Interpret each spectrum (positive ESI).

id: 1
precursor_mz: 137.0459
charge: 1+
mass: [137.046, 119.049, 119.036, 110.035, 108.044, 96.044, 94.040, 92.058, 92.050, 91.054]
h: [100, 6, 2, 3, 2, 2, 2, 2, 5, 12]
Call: Composition C5H5N4O+; not identified further. Observed at 23 s.

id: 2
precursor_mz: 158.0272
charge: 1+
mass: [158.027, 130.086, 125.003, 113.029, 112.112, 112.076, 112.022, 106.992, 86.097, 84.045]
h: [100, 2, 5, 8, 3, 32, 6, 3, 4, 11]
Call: Ion formula probably C6H8NO2S+. Observed at 33 s.

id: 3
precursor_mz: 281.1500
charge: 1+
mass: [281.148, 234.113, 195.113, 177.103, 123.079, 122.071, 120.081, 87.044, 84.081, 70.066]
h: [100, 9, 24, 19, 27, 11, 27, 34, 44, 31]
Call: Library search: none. Ranked ion formulas (unconfirmed): C14H21N2O4+ 0.33. Low-mass fragments fit 122.071 C6H8N3+, 120.081 C8H10N+, 87.044 C4H7O2+, 84.081 C5H10N+, 70.066 C4H8N+. Observed at 30 s.

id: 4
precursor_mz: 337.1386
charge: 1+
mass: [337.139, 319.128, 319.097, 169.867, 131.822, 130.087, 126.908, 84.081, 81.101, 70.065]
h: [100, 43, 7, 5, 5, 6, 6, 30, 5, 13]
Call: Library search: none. Formula: undetermined. Mass differences fit H2O to 319.128. Low-mass fragments fit 130.087 C6H12NO2+, 84.081 C5H10N+, 70.065 C4H8N+. Observed at 28 s.

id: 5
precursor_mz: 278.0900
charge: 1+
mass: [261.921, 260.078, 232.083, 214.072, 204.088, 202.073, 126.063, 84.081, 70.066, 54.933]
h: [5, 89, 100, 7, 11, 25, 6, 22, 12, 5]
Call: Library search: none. Formula: undetermined. Low-mass fragments fit 84.081 C5H10N+, 70.066 C4H8N+. Observed at 29 s.

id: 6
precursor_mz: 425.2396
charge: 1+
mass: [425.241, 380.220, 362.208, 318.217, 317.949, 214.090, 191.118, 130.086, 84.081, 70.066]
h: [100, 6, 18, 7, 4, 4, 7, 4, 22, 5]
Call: Ion formula probably C20H33N4O6+. Likely class: Carboxylic acids and derivatives. Estimated probability 0.80. Observed at 30 s.
Peak assignments: 425.241: C20H33N4O6+ precursor; 380.220: C19H30N3O5+ (loss of CH3NO); 362.208: C19H28N3O4+ (loss of CH5NO2); 318.217: C18H28N3O2+; 191.118: C11H15N2O+; 130.086: C6H12NO2+; 84.081: C5H10N+; 70.066: C4H8N+

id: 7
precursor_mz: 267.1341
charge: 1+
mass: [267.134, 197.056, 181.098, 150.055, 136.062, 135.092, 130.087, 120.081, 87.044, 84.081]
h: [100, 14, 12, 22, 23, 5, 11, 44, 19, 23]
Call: Ion formula probably C13H19N2O4+. This scan alone may not settle the call. Estimated probability 0.81. Observed at 27 s.
Peak assignments: 267.134: C13H19N2O4+ precursor; 197.056: C8H9N2O4+ (loss of C5H10); 181.098: C9H13N2O2+ (loss of C4H6O2); 150.055: C8H8NO2+; 135.092: C8H11N2+; 130.087: C6H12NO2+; 120.081: C8H10N+; 87.044: C4H7O2+; 84.081: C5H10N+

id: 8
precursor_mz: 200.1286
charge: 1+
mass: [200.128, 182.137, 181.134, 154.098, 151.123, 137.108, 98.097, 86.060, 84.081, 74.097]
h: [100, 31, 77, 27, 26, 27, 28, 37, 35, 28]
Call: Composition C10H18NO3+; not identified further. This scan alone may not settle the call. Estimated probability 0.93. Observed at 27 s.
Peak assignments: 200.128: C10H18NO3+ precursor; 98.097: C6H12N+; 86.060: C4H8NO+; 84.081: C5H10N+; 74.097: C4H12N+

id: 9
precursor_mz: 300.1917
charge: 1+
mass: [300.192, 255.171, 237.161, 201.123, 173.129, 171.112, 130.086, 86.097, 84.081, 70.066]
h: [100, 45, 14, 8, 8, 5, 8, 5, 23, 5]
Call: Ion formula probably C14H26N3O4+. This scan alone may not settle the call. Estimated probability 0.72. Observed at 29 s.
Peak assignments: 300.192: C14H26N3O4+ precursor; 255.171: C13H23N2O3+ (loss of CH3NO); 237.161: C13H21N2O2+ (loss of CH5NO2); 201.123: C9H17N2O3+ (loss of C5H9NO); 173.129: C8H17N2O2+; 171.112: C8H15N2O2+; 130.086: C6H12NO2+; 86.097: C5H12N+; 84.081: C5H10N+; 70.066: C4H8N+

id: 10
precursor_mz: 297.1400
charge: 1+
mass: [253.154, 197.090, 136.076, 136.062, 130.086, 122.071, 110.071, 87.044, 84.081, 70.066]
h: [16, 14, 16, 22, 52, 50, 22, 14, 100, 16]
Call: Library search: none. Formula: undetermined. Low-mass fragments fit 136.076 C8H10NO+, 130.086 C6H12NO2+, 122.071 C6H8N3+, 110.071 C5H8N3+, 87.044 C4H7O2+, 84.081 C5H10N+, 70.066 C4H8N+. Observed at 25 s.

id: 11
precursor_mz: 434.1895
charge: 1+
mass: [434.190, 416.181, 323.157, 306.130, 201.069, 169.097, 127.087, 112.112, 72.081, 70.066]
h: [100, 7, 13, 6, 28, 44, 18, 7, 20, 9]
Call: C17H32N5O4S2+; most likely C17H31N5O4S2 as [M+H]+. No structure assigned. Likely class: Carboxylic acids and derivatives. Estimated probability 0.87. Observed at 23 s.
Peak assignments: 434.190: C17H32N5O4S2+ precursor; 416.181: C17H30N5O3S2+ (loss of H2O); 323.157: C12H27N4O2S2+; 306.130: C12H24N3O2S2+; 169.097: C8H13N2O2+; 127.087: C6H11N2O+; 112.112: C7H14N+; 72.081: C4H10N+; 70.066: C4H8N+

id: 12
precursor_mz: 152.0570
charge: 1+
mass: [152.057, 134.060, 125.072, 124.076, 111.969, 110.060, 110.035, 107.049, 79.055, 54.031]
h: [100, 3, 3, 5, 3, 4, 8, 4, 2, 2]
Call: Ion formula probably C5H6N5O+. Observed at 37 s.

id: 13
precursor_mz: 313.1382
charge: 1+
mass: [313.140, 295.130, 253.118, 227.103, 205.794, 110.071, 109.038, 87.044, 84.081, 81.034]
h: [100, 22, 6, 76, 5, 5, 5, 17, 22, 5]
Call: Ion formula probably C14H21N2O6+. Estimated probability 0.64. Observed at 25 s.
Peak assignments: 313.140: C14H21N2O6+ precursor; 295.130: C14H19N2O5+ (loss of H2O); 253.118: C12H17N2O4+ (loss of C2H4O2); 227.103: C10H15N2O4+ (loss of C4H6O2); 87.044: C4H7O2+; 84.081: C5H10N+; 81.034: C5H5O+

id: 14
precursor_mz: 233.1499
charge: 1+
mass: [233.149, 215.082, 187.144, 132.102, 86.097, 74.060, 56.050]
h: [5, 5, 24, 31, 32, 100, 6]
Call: C10H21N2O4+; most likely C10H20N2O4 as [M+H]+. No structure assigned. Likely class: Carboxylic acids and derivatives. Estimated probability 0.98. Observed at 33 s.
Possible structures for C10H20N2O4 [M+H]+ (probability): Threonylleucine, CC(C)CC(NC(=O)C(N)C(C)O)C(=O)O 0.30; Thr-Ile, CCC(C)C(NC(=O)C(N)C(C)O)C(=O)O 0.10; none of these 0.60
Peak assignments: 233.149: C10H21N2O4+ precursor; 187.144: C9H19N2O2+ (loss of CH2O2); 132.102: C6H14NO2+; 86.097: C5H12N+; 74.060: C3H8NO+; 56.050: C3H6N+

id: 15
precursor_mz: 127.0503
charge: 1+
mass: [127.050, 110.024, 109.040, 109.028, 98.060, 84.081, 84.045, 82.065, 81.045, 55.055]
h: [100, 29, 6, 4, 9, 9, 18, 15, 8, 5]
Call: Likely Thymine, Cc1cnc(O)nc1O (C5H6N2O2, [M+H]+). Likely class: Diazines. Estimated probability 0.84. Observed at 26 s.
Possible structures for C5H6N2O2 [M+H]+ (probability): Thymine, Cc1cnc(O)nc1O 0.84; none of these 0.16
Peak assignments: 127.050: C5H7N2O2+ precursor; 110.024: C5H4NO2+ (loss of NH3); 109.040: C5H5N2O+ (loss of H2O); 84.045: C4H6NO+ (loss of HNCO); 81.045: C4H5N2+ (loss of CH2O2); 55.055: C4H7+ (loss of CN2O2)

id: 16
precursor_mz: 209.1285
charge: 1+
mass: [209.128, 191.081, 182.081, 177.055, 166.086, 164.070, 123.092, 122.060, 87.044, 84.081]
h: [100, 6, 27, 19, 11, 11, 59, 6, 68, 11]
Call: Ion formula probably C11H17N2O2+. Estimated probability 0.59. Observed at 26 s.
Peak assignments: 209.128: C11H17N2O2+ precursor; 166.086: C9H12NO2+ (loss of C2H5N); 164.070: C9H10NO2+ (loss of C2H7N); 123.092: C7H11N2+ (loss of C4H6O2); 122.060: C7H8NO+ (loss of C4H9NO); 87.044: C4H7O2+; 84.081: C5H10N+

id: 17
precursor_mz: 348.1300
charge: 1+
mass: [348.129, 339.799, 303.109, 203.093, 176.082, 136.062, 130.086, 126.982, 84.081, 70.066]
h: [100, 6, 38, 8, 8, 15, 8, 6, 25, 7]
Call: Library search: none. Ranked ion formulas (unconfirmed): C15H18N5O5+ 0.60. If right, neutral C15H17N5O5, [M+H]+. Under C15H18N5O5+: peaks explained: 303.109 C14H15N4O4+, 203.093 C10H11N4O+, 176.082 C9H10N3O+, 136.062 C5H6N5+, 130.086 C6H12NO2+, 84.081 C5H10N+, 70.066 C4H8N+. Mass differences fit CH3NO to 303.109. Observed at 27 s.

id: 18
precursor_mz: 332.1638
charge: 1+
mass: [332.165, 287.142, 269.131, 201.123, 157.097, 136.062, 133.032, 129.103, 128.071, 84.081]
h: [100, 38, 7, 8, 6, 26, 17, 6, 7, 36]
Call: Ion formula probably C14H26N3O4S+. Estimated probability 0.55. Observed at 29 s.
Peak assignments: 332.165: C14H26N3O4S+ precursor; 287.142: C13H23N2O3S+ (loss of CH3NO); 269.131: C13H21N2O2S+ (loss of CH5NO2); 201.123: C9H17N2O3+; 157.097: C7H13N2O2+; 133.032: C5H9O2S+; 129.103: C6H13N2O+; 128.071: C6H10NO2+; 84.081: C5H10N+

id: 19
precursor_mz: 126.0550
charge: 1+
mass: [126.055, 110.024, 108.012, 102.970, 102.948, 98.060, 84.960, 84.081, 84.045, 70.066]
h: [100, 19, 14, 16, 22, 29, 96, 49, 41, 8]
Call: Composition C6H8NO2+; not identified further. This scan alone may not settle the call. Observed at 34 s.

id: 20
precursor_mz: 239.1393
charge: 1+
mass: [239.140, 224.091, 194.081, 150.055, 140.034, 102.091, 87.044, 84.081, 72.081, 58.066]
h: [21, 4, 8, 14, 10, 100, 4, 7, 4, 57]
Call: C12H19N2O3+; most likely C12H18N2O3 as [M+H]+. No structure assigned. This scan alone may not settle the call. Estimated probability 0.84. Observed at 26 s.
Peak assignments: 239.140: C12H19N2O3+ precursor; 194.081: C10H12NO3+ (loss of C2H7N); 150.055: C8H8NO2+ (loss of C4H11NO); 140.034: C6H6NO3+ (loss of C6H13N); 102.091: C5H12NO+; 87.044: C4H7O2+; 84.081: C5H10N+; 72.081: C4H10N+; 58.066: C3H8N+

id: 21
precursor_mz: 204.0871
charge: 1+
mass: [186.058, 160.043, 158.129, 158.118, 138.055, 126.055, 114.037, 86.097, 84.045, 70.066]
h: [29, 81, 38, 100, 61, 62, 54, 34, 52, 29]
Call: Composition C8H14NO5+; not identified further. Estimated probability 0.98. Observed at 28 s.
Possible structures (probability): N-acetylglucosamine, CC(=O)NC1C(O)OC(CO)C(O)C1O as [M+H-H2O]+ 0.04; CC1=NC2C(O1)OC(CO)C(O)C2O as [M+H]+ 0.03; CC(=O)NC1C(O)C(O)OC(CO)C1O as [M+H-H2O]+ 0.03; none of these 0.90
Peak assignments: 138.055: C7H8NO2+ (loss of CH6O3); 126.055: C6H8NO2+ (loss of C2H6O3); 86.097: C5H12N+; 84.045: C4H6NO+; 70.066: C4H8N+

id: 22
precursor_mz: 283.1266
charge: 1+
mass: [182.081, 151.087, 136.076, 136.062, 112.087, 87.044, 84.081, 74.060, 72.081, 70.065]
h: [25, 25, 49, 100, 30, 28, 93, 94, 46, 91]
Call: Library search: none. Formula: undetermined. Low-mass fragments fit 136.062 C5H6N5+, 112.087 C5H10N3+, 87.044 C4H7O2+, 84.081 C5H10N+, 74.060 C3H8NO+, 72.081 C4H10N+, 70.065 C4H8N+. Observed at 27 s.

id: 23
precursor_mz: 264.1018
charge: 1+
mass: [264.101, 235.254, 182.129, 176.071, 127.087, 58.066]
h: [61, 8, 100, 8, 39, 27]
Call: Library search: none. Formula: undetermined. Low-mass fragments fit 127.087 C6H11N2O+, 58.066 C3H8N+. Observed at 39 s.

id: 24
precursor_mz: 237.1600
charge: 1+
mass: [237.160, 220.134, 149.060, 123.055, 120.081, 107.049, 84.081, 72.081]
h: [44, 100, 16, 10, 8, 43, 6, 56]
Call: [M+H]+ of C13H20N2O2; best candidate, uncertain: N-(4-aminobutyl)-3-(4-hydroxyphenyl)propanimidic acid, NCCCCNC(=O)CCc1ccc(O)cc1. Estimated probability 0.63. Observed at 36 s.
Possible structures for C13H20N2O2 [M+H]+ (probability): N-(4-aminobutyl)-3-(4-hydroxyphenyl)propanimidic acid, NCCCCNC(=O)CCc1ccc(O)cc1 0.63; N-(4-aminobutyl)-3-(2-hydroxyphenyl)propanamide, NCCCCNC(=O)CCc1ccccc1O 0.04; none of these 0.33
Peak assignments: 237.160: C13H21N2O2+ precursor; 220.134: C13H18NO2+ (loss of NH3); 149.060: C9H9O2+ (loss of C4H12N2); 123.055: C6H7N2O+; 120.081: C8H10N+; 107.049: C7H7O+; 84.081: C5H10N+; 72.081: C4H10N+

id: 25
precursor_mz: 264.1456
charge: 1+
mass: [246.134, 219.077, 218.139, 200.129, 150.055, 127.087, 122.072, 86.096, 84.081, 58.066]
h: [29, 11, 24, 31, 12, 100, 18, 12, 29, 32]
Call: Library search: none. Formula: undetermined. Mass differences fit H2O to 246.134, CH2O2 + H2O to 200.129. Low-mass fragments fit 127.087 C6H11N2O+, 86.096 C5H12N+, 84.081 C5H10N+, 58.066 C3H8N+. Observed at 26 s.

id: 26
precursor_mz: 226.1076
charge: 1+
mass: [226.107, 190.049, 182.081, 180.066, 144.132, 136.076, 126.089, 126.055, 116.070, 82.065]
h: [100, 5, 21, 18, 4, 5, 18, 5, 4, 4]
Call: Ion formula probably C11H16NO4+. Estimated probability 0.56. Observed at 37 s.
Peak assignments: 226.107: C11H16NO4+ precursor; 182.081: C9H12NO3+ (loss of C2H4O); 180.066: C9H10NO3+ (loss of C2H6O); 136.076: C8H10NO+ (loss of C3H6O3); 126.055: C6H8NO2+; 116.070: C5H10NO2+; 82.065: C5H8N+

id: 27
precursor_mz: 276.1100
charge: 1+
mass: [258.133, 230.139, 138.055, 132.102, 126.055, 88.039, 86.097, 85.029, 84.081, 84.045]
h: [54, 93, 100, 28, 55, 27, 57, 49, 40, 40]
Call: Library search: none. Formula: undetermined. Low-mass fragments fit 138.055 C7H8NO2+, 132.102 C6H14NO2+, 126.055 C6H8NO2+, 88.039 C3H6NO2+, 86.097 C5H12N+, 85.029 C4H5O2+, 84.081 C5H10N+, 84.045 C4H6NO+. Observed at 22 s.

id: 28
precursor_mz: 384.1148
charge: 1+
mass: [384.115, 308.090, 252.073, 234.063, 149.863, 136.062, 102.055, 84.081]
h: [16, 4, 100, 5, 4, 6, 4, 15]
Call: Likely S-N6-succinyladenosine, O=C(O)CC(Nc1ncnc2c1ncn2C1OC(CO)C(O)C1O)C(=O)O (C14H17N5O8, [M+H]+). Likely class: Purine nucleosides. Estimated probability 0.78. Observed at 36 s.
Possible structures for C14H17N5O8 [M+H]+ (probability): S-N6-succinyladenosine, O=C(O)CC(Nc1ncnc2c1ncn2C1OC(CO)C(O)C1O)C(=O)O 0.78; none of these 0.22
Peak assignments: 384.115: C14H18N5O8+ precursor; 252.073: C9H10N5O4+ from *n1cnc2c(NC(CC(=O)O)C(=O)O)ncnc21; 234.063: C9H8N5O3+; 136.062: C5H6N5+ protonated adenine; 102.055: C4H8NO2+; 84.081: C5H10N+

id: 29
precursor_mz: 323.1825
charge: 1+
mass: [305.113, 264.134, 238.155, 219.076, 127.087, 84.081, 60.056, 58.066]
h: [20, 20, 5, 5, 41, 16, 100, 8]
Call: Ion formula probably C14H23N6O3+. Estimated probability 0.58. Observed at 23 s.
Peak assignments: 264.134: C13H18N3O3+ (loss of CH5N3); 238.155: C12H20N3O2+ (loss of C2H3N3O); 127.087: C6H11N2O+; 84.081: C5H10N+; 58.066: C3H8N+

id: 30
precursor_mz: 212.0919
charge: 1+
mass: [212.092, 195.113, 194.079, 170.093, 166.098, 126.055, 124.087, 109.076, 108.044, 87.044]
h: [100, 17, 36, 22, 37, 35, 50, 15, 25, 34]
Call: Composition C10H14NO4+; not identified further. This scan alone may not settle the call. Observed at 24 s.

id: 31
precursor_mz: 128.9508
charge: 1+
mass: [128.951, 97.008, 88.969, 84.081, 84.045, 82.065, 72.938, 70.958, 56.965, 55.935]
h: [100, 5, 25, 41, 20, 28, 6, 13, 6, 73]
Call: Likely inorganic or metal-containing ion. Estimated probability 0.80. Observed at 35 s.

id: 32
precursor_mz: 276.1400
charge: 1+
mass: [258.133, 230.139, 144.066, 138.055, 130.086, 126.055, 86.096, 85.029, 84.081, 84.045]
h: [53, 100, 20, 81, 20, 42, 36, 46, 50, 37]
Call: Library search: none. Formula: undetermined. Low-mass fragments fit 126.055 C6H8NO2+, 86.096 C5H12N+, 84.081 C5H10N+, 84.045 C4H6NO+. Observed at 24 s.

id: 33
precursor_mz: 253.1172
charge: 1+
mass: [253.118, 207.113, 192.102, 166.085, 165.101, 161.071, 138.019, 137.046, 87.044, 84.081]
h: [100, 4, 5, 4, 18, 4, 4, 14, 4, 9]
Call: Ion formula probably C12H17N2O4+. Estimated probability 0.72. Observed at 30 s.
Peak assignments: 253.118: C12H17N2O4+ precursor; 207.113: C11H15N2O2+ (loss of CH2O2); 192.102: C11H14NO2+ (loss of CH3NO2); 166.085: C9H12NO2+ (loss of C3H5NO2); 161.071: C9H9N2O+ (loss of C3H8O3); 138.019: C6H4NO3+; 87.044: C4H7O2+; 84.081: C5H10N+

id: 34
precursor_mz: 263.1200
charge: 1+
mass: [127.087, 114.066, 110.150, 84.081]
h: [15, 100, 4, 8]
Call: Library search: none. Formula: undetermined. Low-mass fragments fit 127.087 C6H11N2O+, 84.081 C5H10N+. Observed at 32 s.

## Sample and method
Sample origin: Mus musculus
MS platform: Q Exactive
Setting: chronic disruption of rhythms
Social defeat: SD
Method: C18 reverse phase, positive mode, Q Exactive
Treatment: heat-killed Mycobacterium vaccae immunization (vs vehicle)
Time: day 62
Strain: C57BL/6N
Material: feces
Latitude and longitude as deposited: 40.10 N, 107.25 W
Study: ONR Primary - Stool
